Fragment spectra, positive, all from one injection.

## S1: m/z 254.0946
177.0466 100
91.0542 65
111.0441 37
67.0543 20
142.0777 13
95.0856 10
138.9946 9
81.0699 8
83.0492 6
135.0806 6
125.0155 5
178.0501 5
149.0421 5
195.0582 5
Best ion formula, uncertain: C13H17ClNO2+. This spectrum alone may not be enough to confirm it. It comes off at 2.2 min.

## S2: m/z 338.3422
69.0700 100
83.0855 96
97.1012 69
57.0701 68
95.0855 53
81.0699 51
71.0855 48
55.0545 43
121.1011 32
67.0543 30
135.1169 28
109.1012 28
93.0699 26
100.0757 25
Peaks explained: 97.1012 C7H13+, 83.0855 C6H11+, 69.0700 C5H9+, 57.0701 C4H9+. Ion C22H44NO+, likely [M+H]+ of C22H43NO; structure open. Class: Fatty Acyls. It comes off at 2.3 min.

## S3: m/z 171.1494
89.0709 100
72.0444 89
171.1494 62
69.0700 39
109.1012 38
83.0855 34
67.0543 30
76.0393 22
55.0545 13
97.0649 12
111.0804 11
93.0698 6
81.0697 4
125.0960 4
Main product ions: 109.1012 C8H13+, 89.0709 C3H9N2O+, 83.0855 C6H11+, 72.0444 C3H6NO+, 69.0700 C5H9+, 67.0543 C5H7+. [M+H]+ of C9H18N2O; best candidate, uncertain: 3-Cyclohexyl-1,1-dimethylurea, CN(C)C(=O)NC1CCCCC1. It comes off at 2.3 min.
Candidates for C9H18N2O [M+H]+, with the chance of each: 3-Cyclohexyl-1,1-dimethylurea, CN(C)C(=O)NC1CCCCC1 (58%) | other (42%)

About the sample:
Organism: Mus musculus
Preparation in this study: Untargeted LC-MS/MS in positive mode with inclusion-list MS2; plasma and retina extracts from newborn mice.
Method: positive mode LC-MS/MS
Data set: MetaboLights MTBLS856 - GNPS Serine and 1-carbon metabolism are required for HIF-mediated protection against retinopathy of prematurity.
